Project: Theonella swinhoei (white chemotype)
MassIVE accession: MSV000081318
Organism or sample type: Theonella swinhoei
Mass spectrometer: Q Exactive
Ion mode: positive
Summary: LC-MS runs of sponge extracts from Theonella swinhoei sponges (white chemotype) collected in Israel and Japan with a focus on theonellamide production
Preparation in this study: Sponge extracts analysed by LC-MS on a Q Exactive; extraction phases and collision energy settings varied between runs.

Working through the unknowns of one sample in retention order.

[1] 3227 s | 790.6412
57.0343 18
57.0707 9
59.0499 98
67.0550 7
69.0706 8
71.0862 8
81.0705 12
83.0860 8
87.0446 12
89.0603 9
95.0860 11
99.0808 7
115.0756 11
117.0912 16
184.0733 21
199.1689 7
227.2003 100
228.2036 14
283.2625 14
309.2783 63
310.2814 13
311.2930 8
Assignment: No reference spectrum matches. No confident formula. Low-mass fragments fit 115.0756 C6H11O2+, 99.0808 C6H11O+, 95.0860 C7H11+, 89.0603 C4H9O2+, 87.0446 C4H7O2+, 83.0860 C6H11+, 81.0705 C6H9+, 71.0862 C5H11+, 69.0706 C5H9+, 67.0550 C5H7+, 59.0499 C3H7O+, 57.0707 C4H9+, 57.0343 C3H5O+.

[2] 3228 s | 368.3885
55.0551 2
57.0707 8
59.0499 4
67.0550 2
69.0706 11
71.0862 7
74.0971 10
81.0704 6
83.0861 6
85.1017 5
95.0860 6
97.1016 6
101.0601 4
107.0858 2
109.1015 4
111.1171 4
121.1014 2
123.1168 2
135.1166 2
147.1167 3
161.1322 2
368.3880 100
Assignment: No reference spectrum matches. No confident formula. Low-mass fragments fit 123.1168 C9H15+, 121.1014 C9H13+, 111.1171 C8H15+, 109.1015 C8H13+, 107.0858 C8H11+, 101.0601 C5H9O2+, 97.1016 C7H13+, 95.0860 C7H11+, 85.1017 C6H13+, 83.0861 C6H11+, 81.0704 C6H9+, 74.0971 C4H12N+, 71.0862 C5H11+, 69.0706 C5H9+, 67.0550 C5H7+, 59.0499 C3H7O+, 57.0707 C4H9+, 55.0551 C4H7+.

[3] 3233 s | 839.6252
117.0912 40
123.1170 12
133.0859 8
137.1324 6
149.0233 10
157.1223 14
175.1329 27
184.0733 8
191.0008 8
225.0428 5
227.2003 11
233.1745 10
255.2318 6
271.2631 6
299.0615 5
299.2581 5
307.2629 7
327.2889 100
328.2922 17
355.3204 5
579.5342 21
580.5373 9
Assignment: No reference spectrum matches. No confident formula. Low-mass fragments fit 137.1324 C10H17+, 123.1170 C9H15+, 117.0912 C6H13O2+.

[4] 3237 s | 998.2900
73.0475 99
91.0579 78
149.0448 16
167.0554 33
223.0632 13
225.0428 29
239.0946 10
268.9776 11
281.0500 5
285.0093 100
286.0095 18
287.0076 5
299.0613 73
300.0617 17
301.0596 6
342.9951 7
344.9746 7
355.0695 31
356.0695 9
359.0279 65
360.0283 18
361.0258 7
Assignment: Likely siloxane background ion. (p = 0.95)

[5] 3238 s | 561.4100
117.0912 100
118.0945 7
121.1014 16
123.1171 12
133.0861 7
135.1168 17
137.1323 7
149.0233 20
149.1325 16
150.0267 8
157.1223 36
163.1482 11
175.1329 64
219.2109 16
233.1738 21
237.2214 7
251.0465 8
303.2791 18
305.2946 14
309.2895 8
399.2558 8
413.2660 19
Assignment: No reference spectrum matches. No confident formula. Low-mass fragments fit 163.1482 C12H19+, 149.1325 C11H17+, 135.1168 C10H15+, 123.1171 C9H15+, 121.1014 C9H13+, 117.0912 C6H13O2+.

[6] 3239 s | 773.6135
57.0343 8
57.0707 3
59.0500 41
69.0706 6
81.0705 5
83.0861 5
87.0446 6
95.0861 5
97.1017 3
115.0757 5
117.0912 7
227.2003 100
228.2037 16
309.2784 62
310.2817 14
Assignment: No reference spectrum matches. No confident formula. Low-mass fragments fit 115.0757 C6H11O2+, 95.0861 C7H11+, 87.0446 C4H7O2+, 83.0861 C6H11+, 69.0706 C5H9+, 59.0500 C3H7O+, 57.0343 C3H5O+.

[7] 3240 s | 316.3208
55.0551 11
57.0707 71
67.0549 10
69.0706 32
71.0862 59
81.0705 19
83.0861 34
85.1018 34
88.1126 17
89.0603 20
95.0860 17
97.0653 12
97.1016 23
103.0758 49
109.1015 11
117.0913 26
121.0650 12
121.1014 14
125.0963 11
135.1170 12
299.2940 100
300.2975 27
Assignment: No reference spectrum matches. No confident formula. Low-mass fragments fit 117.0913 C6H13O2+, 109.1015 C8H13+, 103.0758 C5H11O2+, 97.1016 C7H13+, 97.0653 C6H9O+, 95.0860 C7H11+, 89.0603 C4H9O2+, 88.1126 C5H14N+, 85.1018 C6H13+, 83.0861 C6H11+, 81.0705 C6H9+, 71.0862 C5H11+, 69.0706 C5H9+, 67.0549 C5H7+, 57.0707 C4H9+, 55.0551 C4H7+. Commonly read as 89.0603 (polyethylene glycol unit), though other structures fit.

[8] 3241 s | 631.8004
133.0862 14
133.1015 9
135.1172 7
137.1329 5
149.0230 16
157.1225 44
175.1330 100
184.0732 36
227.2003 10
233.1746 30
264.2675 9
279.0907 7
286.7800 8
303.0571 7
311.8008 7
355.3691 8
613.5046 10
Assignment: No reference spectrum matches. No confident formula. Low-mass fragments fit 135.1172 C10H15+.

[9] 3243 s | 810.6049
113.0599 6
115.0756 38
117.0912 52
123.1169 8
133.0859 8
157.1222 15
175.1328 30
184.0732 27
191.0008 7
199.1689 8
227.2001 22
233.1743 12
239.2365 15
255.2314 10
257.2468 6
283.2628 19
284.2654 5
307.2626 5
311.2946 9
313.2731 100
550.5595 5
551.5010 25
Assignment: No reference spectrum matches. No confident formula. Low-mass fragments fit 123.1169 C9H15+, 115.0756 C6H11O2+.

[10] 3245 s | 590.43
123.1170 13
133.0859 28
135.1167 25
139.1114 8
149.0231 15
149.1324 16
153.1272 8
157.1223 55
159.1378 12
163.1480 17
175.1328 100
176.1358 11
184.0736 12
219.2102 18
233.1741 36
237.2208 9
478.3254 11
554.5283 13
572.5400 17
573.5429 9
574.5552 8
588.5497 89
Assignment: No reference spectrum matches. No confident formula. Low-mass fragments fit 149.1324 C11H17+, 135.1167 C10H15+, 123.1170 C9H15+.

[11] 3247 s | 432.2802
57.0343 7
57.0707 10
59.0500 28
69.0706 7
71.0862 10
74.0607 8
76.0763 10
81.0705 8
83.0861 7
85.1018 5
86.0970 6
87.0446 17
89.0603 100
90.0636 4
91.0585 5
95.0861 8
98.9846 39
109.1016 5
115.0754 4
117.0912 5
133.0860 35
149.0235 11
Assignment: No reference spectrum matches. No confident formula. Low-mass fragments fit 109.1016 C8H13+, 95.0861 C7H11+, 89.0603 C4H9O2+, 87.0446 C4H7O2+, 86.0970 C5H12N+, 85.1018 C6H13+, 83.0861 C6H11+, 81.0705 C6H9+, 76.0763 C3H10NO+, 74.0607 C3H8NO+, 71.0862 C5H11+, 69.0706 C5H9+, 59.0500 C3H7O+, 57.0707 C4H9+, 57.0343 C3H5O+. Commonly read as 89.0603 (polyethylene glycol unit), though other structures fit.

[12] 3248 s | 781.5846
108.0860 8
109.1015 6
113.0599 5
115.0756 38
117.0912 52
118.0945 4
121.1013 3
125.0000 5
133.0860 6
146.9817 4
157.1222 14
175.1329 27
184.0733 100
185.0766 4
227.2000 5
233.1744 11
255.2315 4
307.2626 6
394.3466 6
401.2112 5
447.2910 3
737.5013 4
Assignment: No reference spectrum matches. No confident formula. Low-mass fragments fit 117.0912 C6H13O2+, 115.0756 C6H11O2+, 109.1015 C8H13+.

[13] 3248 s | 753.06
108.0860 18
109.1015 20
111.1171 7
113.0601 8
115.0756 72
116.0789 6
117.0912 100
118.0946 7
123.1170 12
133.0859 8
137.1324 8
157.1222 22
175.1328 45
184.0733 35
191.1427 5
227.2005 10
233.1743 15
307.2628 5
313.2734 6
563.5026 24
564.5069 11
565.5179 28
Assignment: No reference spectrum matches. No confident formula. Low-mass fragments fit 137.1324 C10H17+, 123.1170 C9H15+, 115.0756 C6H11O2+, 113.0601 C6H9O2+, 111.1171 C8H15+, 109.1015 C8H13+.

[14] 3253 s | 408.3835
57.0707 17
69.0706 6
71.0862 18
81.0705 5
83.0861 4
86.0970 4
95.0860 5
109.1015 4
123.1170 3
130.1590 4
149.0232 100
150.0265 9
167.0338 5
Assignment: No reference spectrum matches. No confident formula. Low-mass fragments fit 95.0860 C7H11+, 71.0862 C5H11+, 69.0706 C5H9+, 57.0707 C4H9+.

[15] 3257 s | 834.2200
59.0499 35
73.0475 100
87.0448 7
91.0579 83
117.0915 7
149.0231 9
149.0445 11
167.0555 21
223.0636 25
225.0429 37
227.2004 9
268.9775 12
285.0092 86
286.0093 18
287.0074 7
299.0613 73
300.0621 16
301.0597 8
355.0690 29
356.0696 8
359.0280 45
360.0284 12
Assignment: Likely siloxane background ion. (p = 0.95)

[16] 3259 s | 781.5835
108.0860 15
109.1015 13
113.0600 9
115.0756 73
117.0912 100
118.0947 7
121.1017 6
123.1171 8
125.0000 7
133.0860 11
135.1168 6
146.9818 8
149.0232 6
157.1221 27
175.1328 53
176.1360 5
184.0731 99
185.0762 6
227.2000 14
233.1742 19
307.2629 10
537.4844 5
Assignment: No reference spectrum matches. No confident formula. Low-mass fragments fit 135.1168 C10H15+, 123.1171 C9H15+, 121.1017 C9H13+, 115.0756 C6H11O2+, 113.0600 C6H9O2+, 109.1015 C8H13+.

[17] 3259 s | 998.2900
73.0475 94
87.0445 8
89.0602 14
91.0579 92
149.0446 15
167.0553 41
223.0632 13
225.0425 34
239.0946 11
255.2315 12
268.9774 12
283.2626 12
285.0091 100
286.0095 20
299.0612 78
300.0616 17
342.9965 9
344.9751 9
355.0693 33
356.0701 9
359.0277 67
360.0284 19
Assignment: Likely siloxane background ion. (p = 0.95)

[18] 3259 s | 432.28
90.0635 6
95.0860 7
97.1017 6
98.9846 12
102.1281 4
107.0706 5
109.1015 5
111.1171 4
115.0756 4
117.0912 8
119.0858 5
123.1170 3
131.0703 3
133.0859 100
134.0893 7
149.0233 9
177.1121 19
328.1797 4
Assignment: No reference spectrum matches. No confident formula. Low-mass fragments fit 109.1015 C8H13+, 97.1017 C7H13+, 95.0860 C7H11+.

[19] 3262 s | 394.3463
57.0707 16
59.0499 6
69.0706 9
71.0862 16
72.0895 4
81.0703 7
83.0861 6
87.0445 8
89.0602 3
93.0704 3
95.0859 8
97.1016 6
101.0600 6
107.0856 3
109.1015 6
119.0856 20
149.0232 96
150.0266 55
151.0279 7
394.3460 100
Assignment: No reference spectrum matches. No confident formula. Low-mass fragments fit 119.0856 C9H11+, 109.1015 C8H13+, 101.0600 C5H9O2+, 97.1016 C7H13+, 95.0859 C7H11+, 87.0445 C4H7O2+, 83.0861 C6H11+, 81.0703 C6H9+, 71.0862 C5H11+, 69.0706 C5H9+, 59.0499 C3H7O+, 57.0707 C4H9+.

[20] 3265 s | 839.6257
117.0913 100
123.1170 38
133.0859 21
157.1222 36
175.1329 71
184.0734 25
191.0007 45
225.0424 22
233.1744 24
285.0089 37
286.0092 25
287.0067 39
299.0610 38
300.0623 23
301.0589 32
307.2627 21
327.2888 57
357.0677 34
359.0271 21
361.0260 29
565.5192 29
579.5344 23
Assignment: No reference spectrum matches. No confident formula. Low-mass fragments fit 123.1170 C9H15+, 117.0913 C6H13O2+.

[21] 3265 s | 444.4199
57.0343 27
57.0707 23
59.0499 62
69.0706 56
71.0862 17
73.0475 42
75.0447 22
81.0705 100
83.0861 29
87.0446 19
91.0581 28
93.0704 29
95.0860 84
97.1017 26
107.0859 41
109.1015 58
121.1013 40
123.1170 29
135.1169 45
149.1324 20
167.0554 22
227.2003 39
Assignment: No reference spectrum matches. No confident formula. Low-mass fragments fit 135.1169 C10H15+, 123.1170 C9H15+, 121.1013 C9H13+, 109.1015 C8H13+, 107.0859 C8H11+, 97.1017 C7H13+, 95.0860 C7H11+, 93.0704 C7H9+, 87.0446 C4H7O2+, 83.0861 C6H11+, 81.0705 C6H9+, 75.0447 C3H7O2+, 71.0862 C5H11+, 69.0706 C5H9+, 59.0499 C3H7O+, 57.0707 C4H9+, 57.0343 C3H5O+.

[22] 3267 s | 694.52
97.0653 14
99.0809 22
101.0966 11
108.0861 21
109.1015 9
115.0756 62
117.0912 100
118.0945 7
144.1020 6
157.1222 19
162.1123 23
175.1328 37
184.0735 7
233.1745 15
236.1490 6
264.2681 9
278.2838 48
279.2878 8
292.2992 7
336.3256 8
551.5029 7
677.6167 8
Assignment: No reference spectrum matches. No confident formula. Low-mass fragments fit 115.0756 C6H11O2+, 109.1015 C8H13+, 101.0966 C6H13O+, 99.0809 C6H11O+, 97.0653 C6H9O+.
